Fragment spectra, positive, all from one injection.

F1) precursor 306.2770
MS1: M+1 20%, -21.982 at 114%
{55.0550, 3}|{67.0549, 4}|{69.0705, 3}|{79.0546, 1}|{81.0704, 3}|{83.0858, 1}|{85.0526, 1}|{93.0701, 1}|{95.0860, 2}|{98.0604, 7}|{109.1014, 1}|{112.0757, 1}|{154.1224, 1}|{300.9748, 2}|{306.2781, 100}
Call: Likely formula C20H35NO ([M+H]+, ion C20H36NO+). It comes off at 628 s. CE 40.
Ranked candidates for C20H35NO [M+H]+: 2-[(8Z,11Z)-heptadeca-8,11-dienyl]-4,5-dihydro-1,3-oxazole, CCCCCC=CCC=CCCCCCCCC1=NCCO1 0.30 | other 0.70
Peak assignments: m/z 306.2781 C20H36NO+ precursor | m/z 154.1224 C9H16NO+ | m/z 112.0757 C6H10NO+ | m/z 109.1014 C8H13+ | m/z 98.0604 C5H8NO+ | m/z 95.0860 C7H11+ | m/z 93.0701 C7H9+ | m/z 83.0858 C6H11+ | m/z 81.0704 C6H9+ | m/z 79.0546 C6H7+ | m/z 69.0705 C5H9+ | m/z 67.0549 C5H7+ | m/z 55.0550 C4H7+

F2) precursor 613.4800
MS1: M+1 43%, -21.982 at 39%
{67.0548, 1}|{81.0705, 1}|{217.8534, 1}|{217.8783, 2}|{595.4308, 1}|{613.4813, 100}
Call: Tentative composition C37H66NaO5+. Another ion of the same compound would help confirm this. It comes off at 628 s. CE 40.

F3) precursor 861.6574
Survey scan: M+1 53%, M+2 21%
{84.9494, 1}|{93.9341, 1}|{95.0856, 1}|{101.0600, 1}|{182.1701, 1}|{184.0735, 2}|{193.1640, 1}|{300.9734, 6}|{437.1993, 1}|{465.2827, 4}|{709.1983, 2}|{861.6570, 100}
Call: Low-mass fragments fit 101.0600 C5H9O2+, 95.0856 C7H11+. No formula scored well. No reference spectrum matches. It comes off at 629 s. CE 40.

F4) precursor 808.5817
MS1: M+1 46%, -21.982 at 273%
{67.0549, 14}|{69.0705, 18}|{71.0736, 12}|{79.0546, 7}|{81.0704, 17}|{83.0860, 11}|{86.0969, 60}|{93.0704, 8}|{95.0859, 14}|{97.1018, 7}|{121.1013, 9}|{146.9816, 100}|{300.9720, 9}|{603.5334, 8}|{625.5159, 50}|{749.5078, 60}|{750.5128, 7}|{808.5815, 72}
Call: Tentative composition C44H84NNaO8P+. Class: Glycerophospholipids. It comes off at 629 s. CE 40.
Peak assignments: m/z 808.5815 C44H84NNaO8P+ precursor | m/z 749.5078 C41H75NaO8P+ (C3H9N lost) | m/z 146.9816 C2H5NaO4P+ | m/z 121.1013 C9H13+ | m/z 97.1018 C7H13+ | m/z 95.0859 C7H11+ | m/z 93.0704 C7H9+ | m/z 86.0969 C5H12N+ | m/z 83.0860 C6H11+ | m/z 81.0704 C6H9+ | m/z 79.0546 C6H7+ | m/z 69.0705 C5H9+ | m/z 67.0549 C5H7+

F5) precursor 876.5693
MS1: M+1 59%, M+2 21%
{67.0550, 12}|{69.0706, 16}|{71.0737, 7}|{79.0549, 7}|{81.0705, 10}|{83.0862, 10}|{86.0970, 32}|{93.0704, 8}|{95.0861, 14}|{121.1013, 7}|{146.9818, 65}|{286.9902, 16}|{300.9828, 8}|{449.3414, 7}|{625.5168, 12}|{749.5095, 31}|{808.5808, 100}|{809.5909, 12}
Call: Low-mass fragments fit 121.1013 C9H13+, 95.0861 C7H11+, 93.0704 C7H9+, 86.0970 C5H12N+, 83.0862 C6H11+, 81.0705 C6H9+, 79.0549 C6H7+, 69.0706 C5H9+, 67.0550 C5H7+. Possible markers: 86.0970 (leucine or isoleucine immonium). No formula scored well. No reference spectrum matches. It comes off at 627 s. CE 40.

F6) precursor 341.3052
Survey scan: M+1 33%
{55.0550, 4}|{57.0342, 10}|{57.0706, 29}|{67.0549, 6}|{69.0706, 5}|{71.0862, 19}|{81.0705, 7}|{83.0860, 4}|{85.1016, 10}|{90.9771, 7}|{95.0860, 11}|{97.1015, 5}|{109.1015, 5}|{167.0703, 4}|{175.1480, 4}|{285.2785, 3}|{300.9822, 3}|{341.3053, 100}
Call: Probably MG 18:0, C21H42O4, as [M+H-H2O]+. It comes off at 629 s. CE 40.
Peak assignments: m/z 341.3053 C21H41O3+ precursor | m/z 285.2785 C18H37O2+ (C3H4O lost) | m/z 175.1480 C13H19+ | m/z 109.1015 C8H13+ | m/z 97.1015 C7H13+ | m/z 95.0860 C7H11+ | m/z 85.1016 C6H13+ | m/z 83.0860 C6H11+ | m/z 81.0705 C6H9+ | m/z 71.0862 C5H11+ | m/z 69.0706 C5H9+ | m/z 67.0549 C5H7+ | m/z 57.0706 C4H9+ | m/z 57.0342 C3H5O+ | m/z 55.0550 C4H7+

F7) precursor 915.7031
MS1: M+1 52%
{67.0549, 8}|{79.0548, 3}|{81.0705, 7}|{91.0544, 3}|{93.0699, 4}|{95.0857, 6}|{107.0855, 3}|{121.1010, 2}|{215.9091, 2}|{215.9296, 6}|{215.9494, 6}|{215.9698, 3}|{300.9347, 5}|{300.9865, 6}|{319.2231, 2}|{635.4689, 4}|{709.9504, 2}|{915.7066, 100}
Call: Likely formula C57H96O7 ([M+Na]+, ion C57H96NaO7+). A better scan would help confirm this. It comes off at 630 s. CE 40.
Peak assignments: m/z 915.7066 C57H96NaO7+ precursor | m/z 121.1010 C9H13+ | m/z 107.0855 C8H11+ | m/z 95.0857 C7H11+ | m/z 93.0699 C7H9+ | m/z 91.0544 C7H7+ | m/z 81.0705 C6H9+ | m/z 79.0548 C6H7+ | m/z 67.0549 C5H7+

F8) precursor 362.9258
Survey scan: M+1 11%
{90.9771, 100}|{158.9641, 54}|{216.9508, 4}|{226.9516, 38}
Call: Reads as inorganic or metal-containing ion. It comes off at 630 s. CE 40.

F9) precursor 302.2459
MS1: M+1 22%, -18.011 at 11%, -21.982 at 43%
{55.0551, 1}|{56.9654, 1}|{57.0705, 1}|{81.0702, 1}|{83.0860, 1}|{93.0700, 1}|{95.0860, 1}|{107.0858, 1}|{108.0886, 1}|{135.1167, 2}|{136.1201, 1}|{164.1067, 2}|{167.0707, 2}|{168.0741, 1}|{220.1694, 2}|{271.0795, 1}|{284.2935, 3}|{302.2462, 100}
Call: Ion formula C18H33NNaO+; adduct and structure open. Another ion of the same compound would help confirm this. It comes off at 631 s. CE 40.

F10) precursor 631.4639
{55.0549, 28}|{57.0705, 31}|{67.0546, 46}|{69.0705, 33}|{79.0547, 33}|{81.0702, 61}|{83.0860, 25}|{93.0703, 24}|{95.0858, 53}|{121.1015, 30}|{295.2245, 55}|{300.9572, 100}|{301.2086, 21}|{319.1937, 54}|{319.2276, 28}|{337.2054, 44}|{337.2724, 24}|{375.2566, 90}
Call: Low-mass fragments fit 121.1015 C9H13+, 95.0858 C7H11+, 93.0703 C7H9+, 83.0860 C6H11+, 81.0702 C6H9+, 79.0547 C6H7+, 69.0705 C5H9+, 67.0546 C5H7+, 57.0705 C4H9+, 55.0549 C4H7+. No formula scored well. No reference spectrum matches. The spectrum may be mixed. It comes off at 630 s. CE 40.

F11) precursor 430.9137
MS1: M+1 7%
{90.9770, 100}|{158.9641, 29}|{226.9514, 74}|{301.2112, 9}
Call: Reads as inorganic or metal-containing ion. It comes off at 628 s. CE 40.

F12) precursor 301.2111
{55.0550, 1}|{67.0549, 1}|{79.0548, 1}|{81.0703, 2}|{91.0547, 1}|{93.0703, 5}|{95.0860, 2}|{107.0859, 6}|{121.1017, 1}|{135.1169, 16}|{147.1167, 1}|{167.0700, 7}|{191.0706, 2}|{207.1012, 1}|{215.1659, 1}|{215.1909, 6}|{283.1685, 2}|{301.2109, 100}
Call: Low-mass fragments fit 135.1169 C10H15+, 121.1017 C9H13+, 107.0859 C8H11+, 95.0860 C7H11+, 93.0703 C7H9+, 91.0547 C7H7+, 81.0703 C6H9+, 79.0548 C6H7+, 67.0549 C5H7+, 55.0550 C4H7+. No formula scored well. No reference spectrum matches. The spectrum may be mixed. It comes off at 631 s. CE 40.

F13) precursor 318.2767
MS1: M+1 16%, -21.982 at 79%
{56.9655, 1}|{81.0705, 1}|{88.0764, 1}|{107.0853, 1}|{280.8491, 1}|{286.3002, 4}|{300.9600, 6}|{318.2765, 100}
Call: Ion formula C19H37NNaO+; adduct and structure open. Another ion of the same compound would help confirm this. It comes off at 628 s. CE 40.

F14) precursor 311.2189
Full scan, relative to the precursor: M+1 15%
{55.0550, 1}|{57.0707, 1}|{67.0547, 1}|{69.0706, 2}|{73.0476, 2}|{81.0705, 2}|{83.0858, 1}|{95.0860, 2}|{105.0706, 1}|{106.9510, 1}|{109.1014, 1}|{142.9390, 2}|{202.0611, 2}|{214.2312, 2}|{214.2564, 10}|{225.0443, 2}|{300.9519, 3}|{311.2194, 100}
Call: Tentative composition C16H32NaO4+. A better scan would help confirm this. It comes off at 630 s. CE 40.

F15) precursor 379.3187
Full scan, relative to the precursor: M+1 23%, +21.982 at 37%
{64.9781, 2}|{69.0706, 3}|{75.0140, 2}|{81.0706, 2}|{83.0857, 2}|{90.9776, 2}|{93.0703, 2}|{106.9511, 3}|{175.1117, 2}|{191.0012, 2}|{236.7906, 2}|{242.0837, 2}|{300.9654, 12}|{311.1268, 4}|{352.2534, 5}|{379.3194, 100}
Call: Low-mass fragments fit 93.0703 C7H9+, 83.0857 C6H11+, 81.0706 C6H9+, 69.0706 C5H9+. No formula scored well. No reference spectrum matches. It comes off at 628 s. CE 40.

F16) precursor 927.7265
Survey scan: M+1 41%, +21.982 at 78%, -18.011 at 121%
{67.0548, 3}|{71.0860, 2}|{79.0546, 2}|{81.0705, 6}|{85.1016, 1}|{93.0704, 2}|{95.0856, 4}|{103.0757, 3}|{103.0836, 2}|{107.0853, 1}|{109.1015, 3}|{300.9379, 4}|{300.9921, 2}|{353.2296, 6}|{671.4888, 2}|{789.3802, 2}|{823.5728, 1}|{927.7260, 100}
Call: Likely formula C55H100O9 ([M+Na]+, ion C55H100NaO9+). It comes off at 629 s. CE 40.
Peak assignments: m/z 927.7260 C55H100NaO9+ precursor | m/z 671.4888 C39H68NaO7+ | m/z 353.2296 C18H34NaO5+ | m/z 109.1015 C8H13+ | m/z 107.0853 C8H11+ | m/z 103.0757 C5H11O2+ | m/z 95.0856 C7H11+ | m/z 93.0704 C7H9+ | m/z 85.1016 C6H13+ | m/z 81.0705 C6H9+ | m/z 79.0546 C6H7+ | m/z 71.0860 C5H11+ | m/z 67.0548 C5H7+

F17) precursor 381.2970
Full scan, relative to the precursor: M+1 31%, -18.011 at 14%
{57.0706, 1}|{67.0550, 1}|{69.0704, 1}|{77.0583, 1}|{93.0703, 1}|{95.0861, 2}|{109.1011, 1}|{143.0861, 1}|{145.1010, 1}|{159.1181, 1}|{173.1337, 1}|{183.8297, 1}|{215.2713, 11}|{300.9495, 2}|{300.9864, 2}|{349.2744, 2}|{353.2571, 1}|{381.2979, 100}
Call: Tentative composition C21H42NaO4+. A better scan would help confirm this. It comes off at 628 s. CE 40.

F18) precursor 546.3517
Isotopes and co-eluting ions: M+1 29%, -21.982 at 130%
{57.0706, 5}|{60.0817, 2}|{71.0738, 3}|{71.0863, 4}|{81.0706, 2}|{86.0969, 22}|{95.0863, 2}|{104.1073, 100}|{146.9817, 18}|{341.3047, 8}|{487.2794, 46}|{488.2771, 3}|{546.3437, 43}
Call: Likely formula C26H54NO7P ([M+Na]+, ion C26H54NNaO7P+). Class: Glycerophospholipids. It comes off at 631 s. CE 40.
Peak assignments: m/z 487.2794 C23H45NaO7P+ (C3H9N lost) | m/z 341.3047 C21H41O3+ | m/z 146.9817 C2H5NaO4P+ | m/z 104.1073 C5H14NO+ | m/z 86.0969 C5H12N+ | m/z 57.0706 C4H9+

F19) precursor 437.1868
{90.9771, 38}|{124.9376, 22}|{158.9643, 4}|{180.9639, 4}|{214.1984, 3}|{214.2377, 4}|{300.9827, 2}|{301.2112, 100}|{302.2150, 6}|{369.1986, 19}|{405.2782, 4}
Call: Formula candidates: C18H34N2O6PS+, score 0.32. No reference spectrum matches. The spectrum may be mixed. It comes off at 630 s. CE 40.

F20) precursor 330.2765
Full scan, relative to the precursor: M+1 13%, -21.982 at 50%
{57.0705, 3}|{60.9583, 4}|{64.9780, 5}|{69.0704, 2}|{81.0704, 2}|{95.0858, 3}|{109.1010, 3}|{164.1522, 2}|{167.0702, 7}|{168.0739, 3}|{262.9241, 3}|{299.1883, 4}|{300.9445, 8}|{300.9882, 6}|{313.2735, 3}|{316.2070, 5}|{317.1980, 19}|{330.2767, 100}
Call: Ion formula C20H37NNaO+; adduct and structure open. Another ion of the same compound would help confirm this. It comes off at 627 s. CE 40.

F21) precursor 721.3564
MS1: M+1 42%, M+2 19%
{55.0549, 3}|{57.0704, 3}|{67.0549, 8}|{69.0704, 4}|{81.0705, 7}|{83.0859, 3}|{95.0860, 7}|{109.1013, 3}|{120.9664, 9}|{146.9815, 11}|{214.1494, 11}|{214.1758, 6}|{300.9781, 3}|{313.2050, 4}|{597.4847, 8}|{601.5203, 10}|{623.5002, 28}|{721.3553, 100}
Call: Likely formula C39H54O11 ([M+Na]+, ion C39H54NaO11+). It comes off at 627 s. CE 40.

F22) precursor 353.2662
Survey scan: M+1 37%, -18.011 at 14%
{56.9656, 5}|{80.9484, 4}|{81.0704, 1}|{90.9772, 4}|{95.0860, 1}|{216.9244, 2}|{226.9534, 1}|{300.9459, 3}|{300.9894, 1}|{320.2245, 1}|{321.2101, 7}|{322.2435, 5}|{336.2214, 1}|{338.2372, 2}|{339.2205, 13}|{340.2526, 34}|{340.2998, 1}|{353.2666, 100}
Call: Tentative composition C19H38NaO4+. A better scan would help confirm this. It comes off at 631 s. CE 40.

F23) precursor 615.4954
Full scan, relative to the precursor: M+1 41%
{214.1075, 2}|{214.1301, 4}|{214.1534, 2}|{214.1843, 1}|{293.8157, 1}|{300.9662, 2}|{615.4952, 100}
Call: Tentative composition C37H68NaO5+. A better scan would help confirm this. It comes off at 631 s. CE 40.

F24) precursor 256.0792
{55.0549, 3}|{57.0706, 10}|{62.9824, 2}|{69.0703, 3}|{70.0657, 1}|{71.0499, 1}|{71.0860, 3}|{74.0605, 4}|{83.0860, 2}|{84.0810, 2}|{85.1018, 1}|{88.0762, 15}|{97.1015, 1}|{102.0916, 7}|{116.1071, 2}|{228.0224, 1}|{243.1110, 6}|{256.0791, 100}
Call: Formula candidates: C15H14NOS+, score 0.61; C9H15NNaO6+, score 0.16. The first would be C15H13NOS as [M+H]+. If C15H14NOS+: main product ions: 74.0605 C3H8NO+, 71.0499 C4H7O+, 70.0657 C4H8N+, 69.0703 C5H9+, 55.0549 C4H7+. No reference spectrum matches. The spectrum may be mixed. It comes off at 631 s. CE 40.

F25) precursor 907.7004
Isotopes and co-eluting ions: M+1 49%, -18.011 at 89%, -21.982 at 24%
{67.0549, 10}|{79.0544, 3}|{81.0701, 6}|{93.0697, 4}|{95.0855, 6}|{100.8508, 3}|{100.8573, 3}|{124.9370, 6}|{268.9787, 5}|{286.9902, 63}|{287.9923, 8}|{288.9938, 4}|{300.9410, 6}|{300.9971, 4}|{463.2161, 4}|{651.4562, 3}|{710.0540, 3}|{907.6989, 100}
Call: Low-mass fragments fit 95.0855 C7H11+, 93.0697 C7H9+, 81.0701 C6H9+, 79.0544 C6H7+, 67.0549 C5H7+. No formula scored well. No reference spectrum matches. It comes off at 629 s. CE 40.

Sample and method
Sample origin: Triticum aestivum
Acquired on: Thermo Q Exactive HF-X Orbitrap
Material: grain
Strain: Zhoumai 22
Extract: 80% methanol
Method: positive polarity, C18
This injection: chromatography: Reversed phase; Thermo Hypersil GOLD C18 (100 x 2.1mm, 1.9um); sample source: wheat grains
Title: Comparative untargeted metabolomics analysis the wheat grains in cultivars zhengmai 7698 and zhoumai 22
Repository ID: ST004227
